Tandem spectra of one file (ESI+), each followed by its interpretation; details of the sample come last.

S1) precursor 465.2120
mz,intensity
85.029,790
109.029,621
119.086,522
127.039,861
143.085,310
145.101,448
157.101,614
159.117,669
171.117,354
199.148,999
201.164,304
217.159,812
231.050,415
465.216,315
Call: Candidate ion formulas, none certain: C24H33O9+ (100% of fragment height). Under C24H33O9+: main product ions: 231.050 C9H11O7+, 217.159 C15H21O+, 201.164 C15H21+, 199.148 C15H19+, 171.117 C13H15+, 159.117 C12H15+, 157.101 C12H13+, 145.101 C11H13+, 143.085 C11H11+, 127.039 C6H7O3+, 119.086 C9H11+, 109.029 C6H5O2+, 85.029 C4H5O2+. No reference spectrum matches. Retention 3.6 min.

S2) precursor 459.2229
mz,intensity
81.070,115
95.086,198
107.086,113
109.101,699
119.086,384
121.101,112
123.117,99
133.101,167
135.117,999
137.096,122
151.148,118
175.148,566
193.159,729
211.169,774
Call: Tentatively CC1=CC(=O)CC(C)(C)C1CCC(C)OC1OC(COC(=O)CC(=O)O)C(O)C(O)C1O or a related isomer (C22H34O10, [M+H]+). Retention 3.7 min.
Peak assignments: 211.169: C13H23O2+ | 193.159: C13H21O+ | 175.148: C13H19+ | 151.148: C11H19+ | 137.096: C9H13O+ | 135.117: C10H15+ | 133.101: C10H13+ | 123.117: C9H15+ | 121.101: C9H13+ | 119.086: C9H11+ | 109.101: C8H13+ | 107.086: C8H11+ | 95.086: C7H11+ | 81.070: C6H9+
Possible structures for C22H34O10 [M+H]+ (probability): 0.69 CC1=CC(=O)CC(C)(C)C1CCC(C)OC1OC(COC(=O)CC(=O)O)C(O)C(O)C1O | 0.31 something else

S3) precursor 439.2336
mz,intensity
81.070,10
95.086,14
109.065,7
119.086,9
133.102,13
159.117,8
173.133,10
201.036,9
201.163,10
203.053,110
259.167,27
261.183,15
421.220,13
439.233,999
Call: Low-mass fragments fit 173.133 C13H17+, 159.117 C12H15+, 133.102 C10H13+, 119.086 C9H11+, 109.065 C7H9O+, 95.086 C7H11+, 81.070 C6H9+. No confident formula. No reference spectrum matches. Retention 3.7 min.

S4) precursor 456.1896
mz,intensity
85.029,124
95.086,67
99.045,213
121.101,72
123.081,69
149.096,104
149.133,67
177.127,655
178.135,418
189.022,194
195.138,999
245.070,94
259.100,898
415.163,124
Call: Low-mass fragments fit 149.133 C11H17+, 149.096 C10H13O+, 123.081 C8H11O+, 121.101 C9H13+, 99.045 C5H7O2+, 95.086 C7H11+, 85.029 C4H5O2+. No confident formula. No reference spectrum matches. Retention 3.7 min.

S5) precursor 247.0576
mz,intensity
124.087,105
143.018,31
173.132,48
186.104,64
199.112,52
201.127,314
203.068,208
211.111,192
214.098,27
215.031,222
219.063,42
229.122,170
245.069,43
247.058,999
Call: Ion C11H12NaO5+, likely [M+Na]+ of C11H12O5; structure open. Retention 3.7 min.

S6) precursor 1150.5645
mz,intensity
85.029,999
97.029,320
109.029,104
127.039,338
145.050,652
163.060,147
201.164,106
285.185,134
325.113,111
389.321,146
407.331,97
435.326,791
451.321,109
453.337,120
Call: Ion C54H88NO25+, likely [M+NH4]+ of C54H84O25; structure open. Retention 3.7 min.
Peak assignments: 453.337: C30H45O3+ | 451.321: C30H43O3+ | 435.326: C30H43O2+ | 407.331: C29H43O+ | 389.321: C29H41+ | 325.113: C12H21O10+ | 285.185: C19H25O2+ | 201.164: C15H21+ | 163.060: C6H11O5+ | 145.050: C6H9O4+ | 127.039: C6H7O3+ | 109.029: C6H5O2+ | 97.029: C5H5O2+ | 85.029: C4H5O2+

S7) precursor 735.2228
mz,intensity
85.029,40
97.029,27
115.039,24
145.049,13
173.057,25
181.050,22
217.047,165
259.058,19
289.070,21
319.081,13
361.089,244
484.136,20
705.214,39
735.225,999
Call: Losses from the precursor: CH2O to 705.214. Low-mass fragments fit 115.039 C5H7O3+, 97.029 C5H5O2+, 85.029 C4H5O2+. No confident formula. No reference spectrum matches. Retention 3.7 min.

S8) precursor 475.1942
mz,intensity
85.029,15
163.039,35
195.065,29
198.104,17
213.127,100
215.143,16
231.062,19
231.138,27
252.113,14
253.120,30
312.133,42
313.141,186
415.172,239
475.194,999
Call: Ion C23H32NaO9+, likely [M+Na]+ of C23H32O9; structure open. Retention 3.7 min.
Peak assignments: 475.194: C23H32NaO9+ precursor | 415.172: C21H28NaO7+ (loss of C2H4O2) | 313.141: C17H22NaO4+ (loss of C6H10O5) | 312.133: C17H21NaO4+• | 253.120: C15H18NaO2+ | 231.138: C15H19O2+ | 231.062: C11H12NaO4+ | 215.143: C15H19O+ | 213.127: C15H17O+ | 195.065: C10H11O4+ | 163.039: C9H7O3+ | 85.029: C4H5O2+

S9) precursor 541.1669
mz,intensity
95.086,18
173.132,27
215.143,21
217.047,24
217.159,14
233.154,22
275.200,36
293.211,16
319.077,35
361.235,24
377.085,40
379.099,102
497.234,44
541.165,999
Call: Low-mass fragments fit 173.132 C13H17+, 95.086 C7H11+. No confident formula. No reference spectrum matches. Retention 3.7 min.

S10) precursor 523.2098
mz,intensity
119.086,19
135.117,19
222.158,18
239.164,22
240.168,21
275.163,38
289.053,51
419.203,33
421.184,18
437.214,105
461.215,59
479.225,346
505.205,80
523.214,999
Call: Low-mass fragments fit 135.117 C10H15+, 119.086 C9H11+. No confident formula. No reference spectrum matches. Retention 3.7 min.

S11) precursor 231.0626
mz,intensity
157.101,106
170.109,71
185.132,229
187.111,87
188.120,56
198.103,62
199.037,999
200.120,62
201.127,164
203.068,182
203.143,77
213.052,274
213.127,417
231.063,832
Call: Ion C11H12NaO4+, likely [M+Na]+ of C11H12O4; structure open. Retention 3.8 min.
Peak assignments: 231.063: C11H12NaO4+ precursor | 213.052: C11H10NaO3+ (loss of H2O) | 203.068: C10H12NaO3+ (loss of CO) | 199.037: C10H8NaO3+ (loss of CH4O)

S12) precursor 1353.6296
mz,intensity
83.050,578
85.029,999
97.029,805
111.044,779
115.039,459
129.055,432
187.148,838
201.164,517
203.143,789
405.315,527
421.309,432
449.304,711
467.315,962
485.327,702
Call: Tentative composition C63H101O31+. Retention 3.8 min.
Peak assignments: 485.327: C30H45O5+ | 467.315: C30H43O4+ | 449.304: C30H41O3+ | 421.309: C29H41O2+ | 405.315: C29H41O+ | 203.143: C14H19O+ | 201.164: C15H21+ | 187.148: C14H19+ | 129.055: C6H9O3+ | 115.039: C5H7O3+ | 111.044: C6H7O2+ | 97.029: C5H5O2+ | 85.029: C4H5O2+ | 83.050: C5H7O+

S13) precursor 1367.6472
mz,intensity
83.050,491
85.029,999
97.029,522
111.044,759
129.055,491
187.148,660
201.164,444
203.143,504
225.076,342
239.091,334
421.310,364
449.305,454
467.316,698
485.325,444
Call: Tentative composition C64H103O31+. Retention 3.8 min.
Peak assignments: 467.316: C30H43O4+ | 449.305: C30H41O3+ | 421.310: C29H41O2+ | 225.076: C11H13O5+ | 203.143: C14H19O+ | 201.164: C15H21+ | 187.148: C14H19+ | 129.055: C6H9O3+ | 111.044: C6H7O2+ | 97.029: C5H5O2+ | 85.029: C4H5O2+ | 83.050: C5H7O+

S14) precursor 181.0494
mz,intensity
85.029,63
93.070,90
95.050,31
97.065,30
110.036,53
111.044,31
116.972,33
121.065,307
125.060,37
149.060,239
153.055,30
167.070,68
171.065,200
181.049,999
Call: Tentatively Syringic acid, COc1cc(C(=O)O)cc(OC)c1O (C9H10O5, [M+H-H2O]+). Retention 3.8 min.
Peak assignments: 181.049: C9H9O4+ precursor | 153.055: C8H9O3+ (loss of CO) | 125.060: C7H9O2+ (loss of C2O2) | 111.044: C6H7O2+ (loss of C3H2O2) | 110.036: C6H6O2+• | 97.065: C6H9O+ (loss of C3O3) | 95.050: C6H7O+ (loss of C3H2O3) | 93.070: C7H9+ (loss of C2O4) | 85.029: C4H5O2+ (loss of C5H4O2)
Possible structures for C9H10O5 [M+H-H2O]+ (probability): 0.52 Syringic acid, COc1cc(C(=O)O)cc(OC)c1O | 0.05 3-Hydroxy-4,5-dimethoxybenzoic acid, COc1cc(C(=O)O)cc(O)c1OC | 0.43 something else

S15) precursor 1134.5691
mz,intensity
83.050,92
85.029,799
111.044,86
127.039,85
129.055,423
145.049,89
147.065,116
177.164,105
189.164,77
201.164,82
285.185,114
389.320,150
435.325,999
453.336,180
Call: Ion C54H88NO24+, likely [M+NH4]+ of C54H84O24; structure open. Retention 3.8 min.
Peak assignments: 453.336: C30H45O3+ | 435.325: C30H43O2+ | 389.320: C29H41+ | 285.185: C19H25O2+ | 201.164: C15H21+ | 189.164: C14H21+ | 177.164: C13H21+ | 147.065: C6H11O4+ | 145.049: C6H9O4+ | 129.055: C6H9O3+ | 127.039: C6H7O3+ | 111.044: C6H7O2+ | 85.029: C4H5O2+ | 83.050: C5H7O+

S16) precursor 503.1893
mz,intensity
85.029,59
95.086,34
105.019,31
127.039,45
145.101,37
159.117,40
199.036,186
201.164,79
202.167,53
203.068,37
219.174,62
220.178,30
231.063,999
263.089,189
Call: Tentative composition C24H32NaO10+. Retention 3.8 min.
Peak assignments: 263.089: C12H16NaO5+ | 231.063: C11H12NaO4+ | 219.174: C15H23O+ | 201.164: C15H21+ | 199.036: C10H8NaO3+ | 127.039: C6H7O3+ | 85.029: C4H5O2+

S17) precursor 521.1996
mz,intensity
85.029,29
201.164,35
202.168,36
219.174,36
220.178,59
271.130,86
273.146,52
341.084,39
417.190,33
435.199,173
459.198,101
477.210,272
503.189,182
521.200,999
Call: Tentative composition C24H34NaO11+. Retention 3.8 min.
Peak assignments: 521.200: C24H34NaO11+ precursor | 503.189: C24H32NaO10+ (loss of H2O) | 477.210: C23H34NaO9+ (loss of CO2) | 459.198: C23H32NaO8+ (loss of CH2O3) | 435.199: C21H32NaO8+ (loss of C3H2O3) | 341.084: C13H18NaO9+ (loss of C11H16O2) | 273.146: C15H22NaO3+ | 271.130: C15H20NaO3+ | 219.174: C15H23O+ | 201.164: C15H21+ | 85.029: C4H5O2+

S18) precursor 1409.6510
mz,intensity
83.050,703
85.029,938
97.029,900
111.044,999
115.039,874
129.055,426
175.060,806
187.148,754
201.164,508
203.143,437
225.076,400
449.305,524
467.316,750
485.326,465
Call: Low-mass fragments fit 129.055 C6H9O3+, 115.039 C5H7O3+, 111.044 C6H7O2+, 97.029 C5H5O2+, 85.029 C4H5O2+, 83.050 C5H7O+. No confident formula. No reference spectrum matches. Retention 3.8 min.

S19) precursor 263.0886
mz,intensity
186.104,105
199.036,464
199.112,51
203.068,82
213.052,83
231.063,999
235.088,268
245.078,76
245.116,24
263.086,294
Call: Ion C12H16NaO5+, likely [M+Na]+ of C12H16O5; structure open. A better scan would help confirm this. Retention 3.9 min.
Peak assignments: 245.078: C12H14NaO4+ (loss of H2O) | 231.063: C11H12NaO4+ (loss of CH4O) | 203.068: C10H12NaO3+ (loss of C2H4O2)

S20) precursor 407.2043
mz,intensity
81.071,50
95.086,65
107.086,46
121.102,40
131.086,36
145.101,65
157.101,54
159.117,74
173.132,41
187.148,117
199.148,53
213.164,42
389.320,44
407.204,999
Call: Tentative composition C20H32NaO7+. Retention 3.9 min.
Peak assignments: 407.204: C20H32NaO7+ precursor | 213.164: C16H21+ (loss of C4H11NaO7) | 199.148: C15H19+ | 187.148: C14H19+ | 173.132: C13H17+ | 159.117: C12H15+ | 157.101: C12H13+ | 145.101: C11H13+ | 131.086: C10H11+ | 121.102: C9H13+ | 107.086: C8H11+ | 95.086: C7H11+ | 81.071: C6H9+

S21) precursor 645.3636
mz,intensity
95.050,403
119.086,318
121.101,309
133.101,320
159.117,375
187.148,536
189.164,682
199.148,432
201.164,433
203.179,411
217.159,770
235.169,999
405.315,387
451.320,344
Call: Tentatively CC1(C)CCC2(C(=O)O)CCC3(C)C(=CCC4C5(C)CC(O)C(OC6OC(C(=O)O)C(O)C(O)C6O)C(C)(C=O)C5CCC43C)C2C1 or a related isomer (C36H54O11, [M+H-H2O]+). Retention 4.0 min.
Peak assignments: 451.320: C30H43O3+ (loss of C6H10O7) | 405.315: C29H41O+ | 235.169: C15H23O2+ | 217.159: C15H21O+ | 203.179: C15H23+ | 201.164: C15H21+ | 199.148: C15H19+ | 189.164: C14H21+ | 187.148: C14H19+ | 159.117: C12H15+ | 133.101: C10H13+ | 121.101: C9H13+ | 119.086: C9H11+ | 95.050: C6H7O+

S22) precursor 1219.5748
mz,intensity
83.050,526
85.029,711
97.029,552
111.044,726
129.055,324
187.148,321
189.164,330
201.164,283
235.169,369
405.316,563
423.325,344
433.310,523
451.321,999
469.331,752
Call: Tentatively CC1OC(OC2C(OC(=O)C34CCC(C)(C)CC3C3=CCC5C6(C)CC(O)C(OC7OC(CO)C(O)C(OC8OC(CO)C(O)C(O)C8O)C7O)C(C)(C(=O)O)C6CCC5(C)C3(C)CC4)OCC(O)C2O)C(O)C(O)C1OC1OCC(O)C(O)C1O or a related isomer (C58H92O28, [M+H-H2O]+). Retention 4.0 min.
Peak assignments: 469.331: C30H45O4+ | 451.321: C30H43O3+ | 433.310: C30H41O2+ | 423.325: C29H43O2+ | 405.316: C29H41O+ | 235.169: C15H23O2+ | 201.164: C15H21+ | 189.164: C14H21+ | 187.148: C14H19+ | 129.055: C6H9O3+ | 111.044: C6H7O2+ | 97.029: C5H5O2+ | 85.029: C4H5O2+ | 83.050: C5H7O+

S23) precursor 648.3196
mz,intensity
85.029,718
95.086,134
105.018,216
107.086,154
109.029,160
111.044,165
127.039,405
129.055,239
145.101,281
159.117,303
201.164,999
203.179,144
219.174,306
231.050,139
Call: Low-mass fragments fit 159.117 C12H15+, 145.101 C11H13+, 129.055 C6H9O3+, 127.039 C6H7O3+, 111.044 C6H7O2+, 109.029 C6H5O2+, 107.086 C8H11+, 105.018 C3H5O4+, 85.029 C4H5O2+. Candidate ion formulas, none certain: C30H50NO14+ (96% of fragment height). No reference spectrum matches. Retention 4.0 min.

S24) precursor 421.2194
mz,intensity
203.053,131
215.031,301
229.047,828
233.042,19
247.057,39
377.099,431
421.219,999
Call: Tentative composition C21H34NaO7+. Retention 4.1 min.
Peak assignments: 421.219: C21H34NaO7+ precursor | 247.057: C11H12NaO5+ (loss of C10H22O2) | 203.053: C6H12NaO6+

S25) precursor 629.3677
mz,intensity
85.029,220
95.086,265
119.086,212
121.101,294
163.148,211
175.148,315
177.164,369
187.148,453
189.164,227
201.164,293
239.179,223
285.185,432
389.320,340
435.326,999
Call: Tentative composition C36H53O9+. The call may need more than this one scan. Retention 4.1 min.
Peak assignments: 435.326: C30H43O2+ (loss of C6H10O7) | 389.320: C29H41+ | 285.185: C19H25O2+ | 239.179: C18H23+ | 201.164: C15H21+ | 189.164: C14H21+ | 187.148: C14H19+ | 177.164: C13H21+ | 175.148: C13H19+ | 163.148: C12H19+ | 121.101: C9H13+ | 119.086: C9H11+ | 95.086: C7H11+ | 85.029: C4H5O2+

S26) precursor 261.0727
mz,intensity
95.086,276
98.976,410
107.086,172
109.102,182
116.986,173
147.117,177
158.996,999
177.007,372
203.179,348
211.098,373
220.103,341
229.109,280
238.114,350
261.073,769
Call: Tentative composition C12H14NaO5+. A better scan would help confirm this. Some main peaks are unassigned, so the spectrum may be mixed. Retention 4.1 min.

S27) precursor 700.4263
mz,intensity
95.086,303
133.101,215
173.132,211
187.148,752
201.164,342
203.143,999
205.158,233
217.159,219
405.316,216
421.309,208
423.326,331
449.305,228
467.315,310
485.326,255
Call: [M+NH4]+ of C36H58O12; probably CC1(C)CCC2(C(=O)OC3OC(CO)C(O)C(O)C3O)CCC3(C)C(=CCC4C5(C)CC(O)C(O)C(CO)(CO)C5CCC43C)C2C1O or a near isomer. Retention 4.1 min.
Peak assignments: 217.159: C15H21O+ | 205.158: C14H21O+ | 203.143: C14H19O+ | 201.164: C15H21+ | 187.148: C14H19+ | 173.132: C13H17+ | 133.101: C10H13+ | 95.086: C7H11+

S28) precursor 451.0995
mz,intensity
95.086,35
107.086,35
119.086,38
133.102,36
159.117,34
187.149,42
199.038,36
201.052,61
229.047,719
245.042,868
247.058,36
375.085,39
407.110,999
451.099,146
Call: Ion C22H20NaO9+, likely [M+Na]+ of C22H20O9; structure open. Retention 4.2 min.
Peak assignments: 451.099: C22H20NaO9+ precursor | 407.110: C21H20NaO7+ (loss of CO2) | 245.042: C11H10NaO5+ | 229.047: C11H10NaO4+ | 201.052: C10H10NaO3+

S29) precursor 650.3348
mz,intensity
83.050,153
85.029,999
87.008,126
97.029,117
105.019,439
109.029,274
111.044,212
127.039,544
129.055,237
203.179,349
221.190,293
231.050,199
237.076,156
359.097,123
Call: Tentative composition C30H52NO14+. A better scan would help confirm this. Retention 4.2 min.
Peak assignments: 359.097: C15H19O10+ | 237.076: C12H13O5+ | 231.050: C9H11O7+ | 221.190: C15H25O+ | 203.179: C15H23+ | 129.055: C6H9O3+ | 127.039: C6H7O3+ | 111.044: C6H7O2+ | 109.029: C6H5O2+ | 105.019: C3H5O4+ | 97.029: C5H5O2+ | 87.008: C3H3O3+ | 85.029: C4H5O2+ | 83.050: C5H7O+

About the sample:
Sample origin: Stachytarpheta cayennensis
MS platform: Q Exactive
Preparation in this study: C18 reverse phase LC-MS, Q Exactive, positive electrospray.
This injection: latitude and longitude as deposited: 21.63 N, 158.05 W; extract: methanol-water (4:1); material: plant; method: C18 reverse phase, positive mode, Q Exactive
Data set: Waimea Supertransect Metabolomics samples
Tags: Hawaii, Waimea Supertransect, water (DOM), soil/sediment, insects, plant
